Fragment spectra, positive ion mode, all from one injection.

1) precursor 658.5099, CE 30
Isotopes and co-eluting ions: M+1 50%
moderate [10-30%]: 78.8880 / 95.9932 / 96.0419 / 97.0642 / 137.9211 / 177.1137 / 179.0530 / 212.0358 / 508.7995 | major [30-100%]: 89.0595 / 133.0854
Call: The ion is C33H72NO11+. Class: Organooxygen compounds. This scan alone may not settle the call. Estimated probability 0.96. Observed at 1008 s.

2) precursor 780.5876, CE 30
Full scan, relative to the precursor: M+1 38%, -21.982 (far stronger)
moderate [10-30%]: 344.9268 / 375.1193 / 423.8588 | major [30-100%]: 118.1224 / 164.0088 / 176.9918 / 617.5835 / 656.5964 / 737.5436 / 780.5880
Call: A weak lead: PE O-38:2, C43H84NO7P, [M+Na]+. Another ion of the same compound would help confirm this. Estimated probability 0.57. Observed at 1005 s.

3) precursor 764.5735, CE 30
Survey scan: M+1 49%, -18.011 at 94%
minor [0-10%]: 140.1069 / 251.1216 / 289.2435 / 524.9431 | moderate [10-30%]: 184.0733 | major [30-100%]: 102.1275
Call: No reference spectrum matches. No formula scored well. Low-mass fragments fit 140.1069 C8H14NO+, 102.1275 C6H16N+. Observed at 1006 s.

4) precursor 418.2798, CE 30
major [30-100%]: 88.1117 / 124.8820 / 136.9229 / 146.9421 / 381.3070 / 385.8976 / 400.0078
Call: Tentative composition C21H40NO7+. Another ion of the same compound would help confirm this. Some main peaks are unassigned, so the spectrum may be mixed. The spectrum may be mixed. Observed at 1006 s.

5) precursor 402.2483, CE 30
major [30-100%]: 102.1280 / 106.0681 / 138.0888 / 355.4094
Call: Tentative composition C20H36NO7+. Another ion of the same compound would help confirm this. Some main peaks are unassigned, so the spectrum may be mixed. The spectrum may be mixed. Observed at 1007 s.

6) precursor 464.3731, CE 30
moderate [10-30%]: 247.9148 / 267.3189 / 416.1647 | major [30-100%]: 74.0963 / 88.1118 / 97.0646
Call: Tentative composition C28H50NO4+. Estimated probability 0.78. The spectrum may be mixed. Observed at 1005 s.

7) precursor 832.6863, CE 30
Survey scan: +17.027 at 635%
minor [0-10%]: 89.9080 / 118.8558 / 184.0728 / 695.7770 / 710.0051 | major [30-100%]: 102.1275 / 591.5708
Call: C47H94NO10+; most likely C47H93NO10 as [M+H]+. No structure assigned. This scan alone may not settle the call. Estimated probability 0.92. Observed at 1008 s.

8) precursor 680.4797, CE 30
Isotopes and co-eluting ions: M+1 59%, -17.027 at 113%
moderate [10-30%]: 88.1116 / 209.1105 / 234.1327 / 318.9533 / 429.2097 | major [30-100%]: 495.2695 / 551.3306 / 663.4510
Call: Tentative composition C42H67NO4P+. Observed at 1007 s.

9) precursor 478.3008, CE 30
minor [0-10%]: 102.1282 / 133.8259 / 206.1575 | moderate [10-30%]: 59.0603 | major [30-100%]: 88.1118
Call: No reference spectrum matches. No formula scored well. Low-mass fragments fit 88.1118 C5H14N+, 59.0603 C2H7N2+. The spectrum may be mixed. Observed at 1006 s.

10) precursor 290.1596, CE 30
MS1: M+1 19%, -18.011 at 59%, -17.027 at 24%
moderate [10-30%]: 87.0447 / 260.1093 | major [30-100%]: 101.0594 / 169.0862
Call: Tentative composition C13H24NO6+. Estimated probability 0.72. Observed at 1008 s.

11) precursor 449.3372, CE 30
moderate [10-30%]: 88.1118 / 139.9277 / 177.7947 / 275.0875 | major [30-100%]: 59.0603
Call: Tentative composition C26H45N2O4+. This scan alone may not settle the call. Estimated probability 0.89. The spectrum may be mixed. Observed at 1006 s.

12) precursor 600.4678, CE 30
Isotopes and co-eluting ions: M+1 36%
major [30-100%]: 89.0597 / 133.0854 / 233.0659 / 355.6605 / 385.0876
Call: [M+NH4]+ of C30H62O10; a weak lead is Polidocanol, CCCCCCCCCCCCOCCOCCOCCOCCOCCOCCOCCOCCOCCO or something close to it. Class: Organooxygen compounds. Estimated probability 0.67. Observed at 1006 s.
Structure candidates for C30H62O10 [M+NH4]+, most likely first: Polidocanol, CCCCCCCCCCCCOCCOCCOCCOCCOCCOCCOCCOCCOCCO 32%; CCCCCCOCCOCCOCCOCCOCCOCCOCCOCCOCCOCCCCCC 8%; CCCCCCCOCCOCCOCCOCCOCCOCCOCCOCCOCCOCCCCC 6%; none of these 54%

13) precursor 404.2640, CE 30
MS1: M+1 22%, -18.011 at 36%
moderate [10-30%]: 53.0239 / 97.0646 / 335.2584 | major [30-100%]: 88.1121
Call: Tentative composition C20H38NO7+. This scan alone may not settle the call. Estimated probability 0.86. Observed at 1005 s.

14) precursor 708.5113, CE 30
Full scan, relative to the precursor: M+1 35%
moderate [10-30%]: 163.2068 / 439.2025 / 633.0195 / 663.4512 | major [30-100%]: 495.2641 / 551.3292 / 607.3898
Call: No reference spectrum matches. No formula scored well. Precursor loses C2H7N to 663.4512. Observed at 1007 s.

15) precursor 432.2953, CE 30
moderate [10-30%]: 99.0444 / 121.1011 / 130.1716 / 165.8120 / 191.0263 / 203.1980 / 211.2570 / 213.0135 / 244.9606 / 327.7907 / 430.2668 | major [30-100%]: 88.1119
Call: Tentative composition C22H42NO7+. This scan alone may not settle the call. Some main peaks are unassigned, so the spectrum may be mixed. The spectrum may be mixed. Observed at 1006 s.

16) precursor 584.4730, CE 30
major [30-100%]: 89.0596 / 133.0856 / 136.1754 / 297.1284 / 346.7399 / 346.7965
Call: Tentative composition C30H66NO9+. Estimated probability 0.70. Observed at 1008 s.
Structure candidates for C30H62O9 [M+NH4]+, most likely first: CCCCCCCCCCCCCCOCCOCCOCCOCCOCCOCCOCCOCCO 39%; CCCCCCCCOCCOCCOCCOCCOCCOCCOCCOCCOCCCCCC 3%; CCCCCCCOCCOCCOCCOCCOCCOCCOCCOCCOCCCCCCC 3%; none of these 55%

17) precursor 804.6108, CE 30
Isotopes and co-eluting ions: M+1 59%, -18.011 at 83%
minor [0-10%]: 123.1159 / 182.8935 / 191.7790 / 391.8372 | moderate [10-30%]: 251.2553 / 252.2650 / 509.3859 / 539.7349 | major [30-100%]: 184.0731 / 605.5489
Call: Tentative composition C44H87NO9P+. This scan alone may not settle the call. Estimated probability 0.83. Observed at 1007 s.

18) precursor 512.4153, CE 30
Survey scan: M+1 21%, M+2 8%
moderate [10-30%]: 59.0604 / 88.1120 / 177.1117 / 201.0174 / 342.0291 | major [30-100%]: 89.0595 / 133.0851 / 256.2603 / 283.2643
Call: Tentative composition C26H58NO8+. Class: Organooxygen compounds. Estimated probability 0.89. Observed at 1005 s.

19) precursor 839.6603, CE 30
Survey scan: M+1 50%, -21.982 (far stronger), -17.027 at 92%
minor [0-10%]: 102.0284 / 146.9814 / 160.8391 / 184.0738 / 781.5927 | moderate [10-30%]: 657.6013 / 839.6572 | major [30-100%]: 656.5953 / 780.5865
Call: Likely the lipid SM 41:1;O3 (C46H93N2O7P, [M+Na]+). Estimated probability 0.78. Observed at 1006 s.

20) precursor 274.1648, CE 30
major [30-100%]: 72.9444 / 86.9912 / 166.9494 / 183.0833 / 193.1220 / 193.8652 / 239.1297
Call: The ion is C13H24NO5+. This scan alone may not settle the call. The spectrum may be mixed. Observed at 1006 s.

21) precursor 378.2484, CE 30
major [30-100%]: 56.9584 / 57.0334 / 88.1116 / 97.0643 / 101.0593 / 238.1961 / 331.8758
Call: Tentative composition C18H36NO7+. Estimated probability 0.71. The spectrum may be mixed. Observed at 1006 s.

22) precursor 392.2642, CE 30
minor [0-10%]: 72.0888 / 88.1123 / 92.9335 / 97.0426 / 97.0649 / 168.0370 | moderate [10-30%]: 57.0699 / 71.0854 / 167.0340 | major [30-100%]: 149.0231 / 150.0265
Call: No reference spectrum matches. No formula scored well. Low-mass fragments fit 88.1123 C5H14N+, 71.0854 C5H11+, 57.0699 C4H9+. The spectrum may be mixed. Observed at 1006 s.

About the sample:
Species: Caenorhabditis elegans
Instrument: Thermo Orbitrap ID-X Tribrid
Sample: time: day 1 adult; material: whole worms (day 1 adults); genotype: osm-8(dr170) mutant; method: positive mode lipidomics, C18; medium: NGM plates with OP50, 51 mM NaCl; chromatography: Reversed phase; Thermo Accucore Vanquish C18+ UHPLC (100 x 2.1mm, 1.5um)
Dataset: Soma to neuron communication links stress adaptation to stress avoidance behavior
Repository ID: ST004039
